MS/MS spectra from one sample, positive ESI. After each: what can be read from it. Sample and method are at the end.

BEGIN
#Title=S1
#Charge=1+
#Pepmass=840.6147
* {86.0971, 189} [C5H12N+]
* {125.0003, 123} [C2H6O4P+]
* {184.0737, 999} [C5H15NO4P+]
* {185.0768, 91}
* {186.0790, 57}
* {782.5709, 76} [C44H81NO8P+ (loss of C3H6O)]
END
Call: Ion formula probably C47H87NO9P+. Estimated probability 0.50. Elutes at 13.2 min.

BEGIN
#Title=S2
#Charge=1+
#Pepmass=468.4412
* {57.0707, 99} [C4H9+]
* {62.0610, 124} [C2H8NO+]
* {85.0655, 80} [C5H9O+]
* {91.9292, 93}
* {102.0920, 236} [C5H12NO+]
* {311.2947, 434} [C20H39O2+ (loss of C9H19NO)]
* {328.3207, 70} [C20H42NO2+ (loss of C9H16O)]
* {368.3526, 440} [C23H46NO2+ (loss of C6H12O)]
* {369.3562, 81}
* {468.4418, 999} [C29H58NO3+ precursor]
END
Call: Tentatively CCCCCCCCCCCCCCCCCC(=O)OCCN1C(C)(C)CC(O)CC1(C)C or a related isomer (C29H57NO3, [M+H]+). Likely class: Fatty Acyls. Estimated probability 0.70. Elutes at 8.6 min.
Chance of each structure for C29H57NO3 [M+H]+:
CCCCCCCCCCCCCCCCCC(=O)OCCN1C(C)(C)CC(O)CC1(C)C: 0.70
none of these: 0.30

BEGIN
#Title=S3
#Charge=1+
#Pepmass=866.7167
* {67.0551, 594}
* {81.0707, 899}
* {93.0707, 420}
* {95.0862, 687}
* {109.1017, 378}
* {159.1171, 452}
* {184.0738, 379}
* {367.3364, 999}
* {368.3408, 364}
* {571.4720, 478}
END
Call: Small ions: 109.1017 C8H13+, 95.0862 C7H11+, 93.0707 C7H9+, 81.0707 C6H9+, 67.0551 C5H7+. Elutes at 15.3 min.

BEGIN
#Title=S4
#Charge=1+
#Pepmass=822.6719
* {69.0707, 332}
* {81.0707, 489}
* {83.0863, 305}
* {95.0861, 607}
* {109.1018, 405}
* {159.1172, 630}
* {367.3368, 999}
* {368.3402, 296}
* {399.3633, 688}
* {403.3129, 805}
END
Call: Small ions: 109.1018 C8H13+, 95.0861 C7H11+, 83.0863 C6H11+, 81.0707 C6H9+, 69.0707 C5H9+. Elutes at 15.7 min.

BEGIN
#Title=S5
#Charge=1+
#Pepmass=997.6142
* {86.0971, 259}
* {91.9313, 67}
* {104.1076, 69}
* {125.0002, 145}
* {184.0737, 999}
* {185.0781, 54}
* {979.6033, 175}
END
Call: Precursor loses H2O to 979.6033. Small ions: 104.1076 C5H14NO+, 86.0971 C5H12N+. Elutes at 12.1 min.

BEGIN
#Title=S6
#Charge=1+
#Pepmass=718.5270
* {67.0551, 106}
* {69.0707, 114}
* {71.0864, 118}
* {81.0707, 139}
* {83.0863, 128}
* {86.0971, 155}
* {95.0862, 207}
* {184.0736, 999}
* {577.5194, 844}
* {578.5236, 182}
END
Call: Small ions: 95.0862 C7H11+, 86.0971 C5H12N+, 83.0863 C6H11+, 81.0707 C6H9+, 71.0864 C5H11+, 69.0707 C5H9+, 67.0551 C5H7+. Elutes at 13.1 min.

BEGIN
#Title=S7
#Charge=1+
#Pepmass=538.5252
* {82.0659, 93} [C5H8N+]
* {252.2689, 72} [C17H34N+]
* {264.2689, 999} [C18H34N+]
* {265.2728, 94}
* {282.2794, 113} [C18H36NO+]
* {502.4985, 52} [C34H64NO+ (loss of 2 H2O)]
* {520.5093, 241} [C34H66NO2+ (loss of H2O)]
* {521.5149, 71}
END
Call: A weak lead: Cer 34:1;O2, C34H67NO3, [M+H]+. Estimated probability 0.59. Elutes at 13.0 min.

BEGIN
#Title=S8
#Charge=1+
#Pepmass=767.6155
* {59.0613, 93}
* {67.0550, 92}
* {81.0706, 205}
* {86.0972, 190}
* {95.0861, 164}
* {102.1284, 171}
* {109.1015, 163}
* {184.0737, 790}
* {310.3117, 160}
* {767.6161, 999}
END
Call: Small ions: 109.1015 C8H13+, 102.1284 C6H16N+, 95.0861 C7H11+, 86.0972 C5H12N+, 81.0706 C6H9+, 67.0550 C5H7+, 59.0613 C2H7N2+. Elutes at 15.1 min.

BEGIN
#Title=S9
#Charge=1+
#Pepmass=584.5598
* {59.0613, 47}
* {70.0661, 104}
* {73.0292, 141} [C3H5O2+]
* {88.0764, 209}
* {88.1129, 209}
* {91.9302, 43}
* {102.0919, 191}
* {256.2636, 697} [C16H34NO+]
* {257.2683, 75}
* {584.5620, 999} [C36H74NO4+ precursor]
END
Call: Ion formula probably C36H74NO4+. Estimated probability 0.82. Elutes at 12.2 min.

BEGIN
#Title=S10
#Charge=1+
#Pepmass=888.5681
* {86.0971, 198} [C5H12N+]
* {125.0002, 102} [C2H6O4P+]
* {184.0737, 999} [C5H15NO4P+]
* {185.0770, 55}
* {830.5236, 123}
* {831.5278, 42}
END
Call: Ion formula probably C50H83NO10P+. A better scan would help confirm this. Estimated probability 0.51. Elutes at 12.8 min.

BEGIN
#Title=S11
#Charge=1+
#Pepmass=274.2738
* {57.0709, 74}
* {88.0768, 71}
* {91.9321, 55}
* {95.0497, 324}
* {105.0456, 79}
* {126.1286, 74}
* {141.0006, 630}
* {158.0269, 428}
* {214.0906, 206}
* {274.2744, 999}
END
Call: Ion formula C16H36NO2+; adduct and structure open. Elutes at 9.9 min.

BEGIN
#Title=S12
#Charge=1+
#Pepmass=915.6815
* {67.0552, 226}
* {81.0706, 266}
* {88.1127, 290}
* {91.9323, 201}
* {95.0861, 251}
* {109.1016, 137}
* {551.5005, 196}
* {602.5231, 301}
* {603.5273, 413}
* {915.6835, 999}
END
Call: Small ions: 109.1016 C8H13+, 95.0861 C7H11+, 88.1127 C5H14N+, 81.0706 C6H9+, 67.0552 C5H7+. Elutes at 15.6 min.

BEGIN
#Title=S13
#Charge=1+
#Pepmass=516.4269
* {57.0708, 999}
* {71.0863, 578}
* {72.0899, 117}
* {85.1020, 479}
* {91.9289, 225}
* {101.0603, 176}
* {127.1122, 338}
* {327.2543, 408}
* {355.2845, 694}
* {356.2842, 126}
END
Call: Formula candidates: C29H58NO6+ (71% of fragment height). Assuming C29H58NO6+: assigned ions: 356.2842 C20H38NO4+, 355.2845 C21H39O4+, 327.2543 C19H35O4+, 127.1122 C8H15O+, 101.0603 C5H9O2+, 85.1020 C6H13+, 71.0863 C5H11+, 57.0708 C4H9+. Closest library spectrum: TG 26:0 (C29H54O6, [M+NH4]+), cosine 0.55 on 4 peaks; too weak to name it. Elutes at 8.3 min.

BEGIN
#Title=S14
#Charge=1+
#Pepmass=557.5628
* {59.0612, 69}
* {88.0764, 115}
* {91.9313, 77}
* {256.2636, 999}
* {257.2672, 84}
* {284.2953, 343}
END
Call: Formula candidates: C34H73N2O3+ (67% of fragment height). Top candidate: [M+H]+ of C34H72N2O3. Assuming C34H73N2O3+: fragment formulas: 284.2953 C18H38NO+, 256.2636 C16H34NO+, 88.0764 C4H10NO+, 59.0612 C2H7N2+. Elutes at 7.4 min.

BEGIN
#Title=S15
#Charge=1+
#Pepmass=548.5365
* {82.0659, 106} [C5H8N+]
* {85.1018, 82} [C6H13+]
* {88.1128, 313} [C5H14N+]
* {91.9344, 59}
* {102.1283, 481} [C6H16N+]
* {236.2381, 174} [C16H30N+]
* {264.2688, 999} [C18H34N+]
* {265.2717, 105}
* {282.2805, 113} [C18H36NO+]
* {548.5427, 256} [C36H70NO2+ precursor]
END
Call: Probably Cer 36:1;O2, C36H71NO3, as [M+H-H2O]+. Estimated probability 0.70. Elutes at 13.7 min.

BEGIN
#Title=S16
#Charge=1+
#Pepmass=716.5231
* {67.0551, 198} [C5H7+]
* {71.0863, 118} [C5H11+]
* {81.0706, 261} [C6H9+]
* {83.0863, 95} [C6H11+]
* {86.0971, 119} [C5H12N+]
* {95.0862, 250} [C7H11+]
* {109.1017, 115} [C8H13+]
* {184.0737, 865} [C5H15NO4P+]
* {575.5044, 999} [C37H67O4+ (loss of C2H8NO4P)]
* {576.5078, 243}
END
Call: Ion formula probably C39H75NO8P+. Likely class: Glycerophospholipids. A better scan would help confirm this. Estimated probability 0.89. Elutes at 12.6 min.

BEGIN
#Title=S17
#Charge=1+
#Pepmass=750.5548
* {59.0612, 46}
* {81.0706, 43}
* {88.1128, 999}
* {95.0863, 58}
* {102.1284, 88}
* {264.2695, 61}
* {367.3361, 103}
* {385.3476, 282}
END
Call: Small ions: 102.1284 C6H16N+, 95.0863 C7H11+, 88.1128 C5H14N+. Formula candidates: C43H76NO9+ (90% of fragment height). Elutes at 15.0 min.

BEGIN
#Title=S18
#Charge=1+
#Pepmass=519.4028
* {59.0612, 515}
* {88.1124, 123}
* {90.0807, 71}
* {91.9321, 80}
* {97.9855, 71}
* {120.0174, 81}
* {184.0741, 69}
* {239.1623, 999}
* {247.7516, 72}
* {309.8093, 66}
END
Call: Small ions: 88.1124 C5H14N+, 59.0612 C2H7N2+. Elutes at 8.1 min.

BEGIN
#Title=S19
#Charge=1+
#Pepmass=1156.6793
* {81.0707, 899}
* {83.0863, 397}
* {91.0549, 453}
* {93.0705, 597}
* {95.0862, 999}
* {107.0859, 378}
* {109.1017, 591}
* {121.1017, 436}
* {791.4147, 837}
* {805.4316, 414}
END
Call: Small ions: 121.1017 C9H13+, 109.1017 C8H13+, 107.0859 C8H11+, 95.0862 C7H11+, 93.0705 C7H9+, 91.0549 C7H7+, 83.0863 C6H11+, 81.0707 C6H9+. Elutes at 14.0 min.

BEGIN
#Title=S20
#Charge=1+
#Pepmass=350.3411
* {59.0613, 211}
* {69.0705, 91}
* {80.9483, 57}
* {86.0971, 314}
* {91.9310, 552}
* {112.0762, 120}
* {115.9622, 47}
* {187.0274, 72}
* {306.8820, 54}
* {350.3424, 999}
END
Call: Ion formula probably C23H44NO+. Elutes at 9.3 min.

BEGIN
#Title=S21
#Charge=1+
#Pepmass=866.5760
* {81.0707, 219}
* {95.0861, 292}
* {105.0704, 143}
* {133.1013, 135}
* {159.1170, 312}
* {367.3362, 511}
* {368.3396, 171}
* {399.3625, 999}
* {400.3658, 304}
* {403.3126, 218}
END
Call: Small ions: 105.0704 C8H9+, 95.0861 C7H11+, 81.0707 C6H9+. Elutes at 15.5 min.

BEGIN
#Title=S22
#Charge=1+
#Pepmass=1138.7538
* {107.0496, 374} [C7H7O+]
* {163.1120, 770} [C11H15O+]
* {219.1746, 999} [C15H23O+]
* {563.2271, 422}
* {619.2903, 322}
* {675.3523, 312} [C40H51O9+]
* {731.4163, 456} [C44H59O9+]
* {785.3514, 279} [C45H53O12+]
* {841.4140, 252} [C49H61O12+]
* {1138.7590, 332} [C69H104NO12+ precursor]
END
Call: Ion formula probably C69H104NO12+. Estimated probability 0.69. Elutes at 10.1 min.
Chance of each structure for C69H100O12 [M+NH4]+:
CC(C)(C)c1cc(CCC(=O)OCC(COC(=O)CCc2cc(C(C)(C)C)c(O)c(C(C)(C)C)c2)(COC(=O)CCc2cc(C(C)(C)C)c(O)c(C(C)(C)C)c2)COC(=O)CCc2cc(C(C)(C)C)c(O)c(C(C)(C)C)c2)ccc1O: 0.23
CC(C)(C)c1cc(CCC(=O)OC(OC(=O)CCc2cc(C(C)(C)C)c(O)c(C(C)(C)C)c2)(OC(=O)CCc2cc(C(C)(C)C)c(O)c(C(C)(C)C)c2)OC(=O)CCc2cc(C(C)(C)C)c(O)c(C(C)(C)C)c2)cc(C(C)(C)C)c1O: 0.08
none of these: 0.69

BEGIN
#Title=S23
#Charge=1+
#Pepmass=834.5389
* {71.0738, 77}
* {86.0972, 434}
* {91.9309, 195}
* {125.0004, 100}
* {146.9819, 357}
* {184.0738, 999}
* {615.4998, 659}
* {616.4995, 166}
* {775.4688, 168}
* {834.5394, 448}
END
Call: Precursor loses C3H9N to 775.4688. Small ions: 86.0972 C5H12N+. Elutes at 9.9 min.

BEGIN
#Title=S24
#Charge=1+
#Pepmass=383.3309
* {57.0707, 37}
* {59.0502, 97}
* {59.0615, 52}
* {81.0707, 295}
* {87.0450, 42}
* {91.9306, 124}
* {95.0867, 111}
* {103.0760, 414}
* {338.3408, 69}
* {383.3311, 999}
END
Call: Small ions: 95.0867 C7H11+, 87.0450 C4H7O2+, 81.0707 C6H9+, 59.0615 C2H7N2+, 59.0502 C3H7O+, 57.0707 C4H9+. Elutes at 12.8 min.

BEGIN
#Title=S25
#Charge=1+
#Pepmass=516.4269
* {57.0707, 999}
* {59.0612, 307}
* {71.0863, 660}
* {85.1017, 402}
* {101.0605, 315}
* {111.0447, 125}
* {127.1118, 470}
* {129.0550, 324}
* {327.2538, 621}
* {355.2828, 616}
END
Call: Small ions: 85.1017 C6H13+, 71.0863 C5H11+, 59.0612 C2H7N2+, 57.0707 C4H9+. Elutes at 9.2 min.

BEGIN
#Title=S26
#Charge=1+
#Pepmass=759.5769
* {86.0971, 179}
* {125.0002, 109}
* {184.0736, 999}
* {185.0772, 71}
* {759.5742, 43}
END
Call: Probably PC 34:2, C42H80NO8P, as [M+H]+. The selected precursor is its M+1 isotope peak. Estimated probability 0.85. Elutes at 12.4 min.

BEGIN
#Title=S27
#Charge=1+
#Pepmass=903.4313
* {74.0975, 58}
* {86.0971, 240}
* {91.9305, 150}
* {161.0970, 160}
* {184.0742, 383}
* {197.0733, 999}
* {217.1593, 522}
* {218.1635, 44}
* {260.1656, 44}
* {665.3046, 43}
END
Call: Small ions: 86.0971 C5H12N+, 74.0975 C4H12N+. Elutes at 11.5 min.

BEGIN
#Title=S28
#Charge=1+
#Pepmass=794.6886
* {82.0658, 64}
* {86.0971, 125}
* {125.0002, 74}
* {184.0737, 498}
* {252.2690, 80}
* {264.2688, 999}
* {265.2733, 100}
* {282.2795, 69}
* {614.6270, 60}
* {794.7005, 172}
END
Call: Small ions: 86.0971 C5H12N+, 82.0658 C5H8N+. Elutes at 14.5 min.

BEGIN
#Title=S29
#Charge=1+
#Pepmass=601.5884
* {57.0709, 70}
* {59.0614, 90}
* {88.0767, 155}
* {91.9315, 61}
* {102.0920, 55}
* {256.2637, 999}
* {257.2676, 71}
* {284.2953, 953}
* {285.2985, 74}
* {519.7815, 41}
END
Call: Formula candidates: C36H77N2O4+ (73% of fragment height). Assuming C36H77N2O4+: assigned ions: 284.2953 C18H38NO+, 256.2637 C16H34NO+, 102.0920 C5H12NO+, 88.0767 C4H10NO+, 59.0614 C2H7N2+, 57.0709 C4H9+. Elutes at 7.2 min.

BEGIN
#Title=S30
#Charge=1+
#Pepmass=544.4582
* {57.0708, 314} [C4H9+]
* {59.0613, 999}
* {71.0863, 82} [C5H11+]
* {85.1018, 122} [C6H13+]
* {91.9315, 392}
* {95.0861, 81} [C7H11+]
* {155.1430, 137} [C10H19O+]
* {355.2860, 673} [C21H39O4+ (loss of C10H23NO2)]
* {356.2883, 78}
* {383.3151, 339} [C23H43O4+ (loss of C8H19NO2)]
END
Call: Ion formula C31H62NO6+; adduct and structure open. Likely class: Glycerolipids. Estimated probability 1.00. Elutes at 9.7 min.

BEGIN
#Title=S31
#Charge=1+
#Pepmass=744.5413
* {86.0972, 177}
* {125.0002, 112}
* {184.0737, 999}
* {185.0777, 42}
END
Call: Ion formula probably C41H77NO8P+. The selected precursor is its M+2 isotope peak. Estimated probability 0.58. Elutes at 12.6 min.

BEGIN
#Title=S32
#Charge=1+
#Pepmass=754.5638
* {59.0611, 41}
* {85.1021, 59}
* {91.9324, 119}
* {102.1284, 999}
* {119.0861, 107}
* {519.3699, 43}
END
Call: Small ions: 119.0861 C9H11+, 102.1284 C6H16N+, 85.1021 C6H13+. Elutes at 8.5 min.

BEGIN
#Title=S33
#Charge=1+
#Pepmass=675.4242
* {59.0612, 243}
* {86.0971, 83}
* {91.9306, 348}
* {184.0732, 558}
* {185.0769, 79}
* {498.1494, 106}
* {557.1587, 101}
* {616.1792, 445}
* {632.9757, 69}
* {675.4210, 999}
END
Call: Small ions: 86.0971 C5H12N+, 59.0612 C2H7N2+. Elutes at 8.6 min.

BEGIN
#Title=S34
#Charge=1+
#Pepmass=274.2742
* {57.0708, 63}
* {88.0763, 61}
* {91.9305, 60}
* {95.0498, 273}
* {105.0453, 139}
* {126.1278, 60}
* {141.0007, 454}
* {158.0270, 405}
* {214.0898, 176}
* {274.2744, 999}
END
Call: Ion formula C16H36NO2+; adduct and structure open. Elutes at 9.5 min.

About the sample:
Organism: Homo sapiens
Instrument: Q-Exactive
Preparation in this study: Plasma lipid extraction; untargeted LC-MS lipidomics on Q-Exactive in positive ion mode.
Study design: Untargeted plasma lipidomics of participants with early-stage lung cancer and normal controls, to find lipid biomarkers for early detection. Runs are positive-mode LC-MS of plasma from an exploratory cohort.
Material: plasma
Method: positive mode LC-MS, Q-Exactive
Clinical group: early-stage lung cancer
Data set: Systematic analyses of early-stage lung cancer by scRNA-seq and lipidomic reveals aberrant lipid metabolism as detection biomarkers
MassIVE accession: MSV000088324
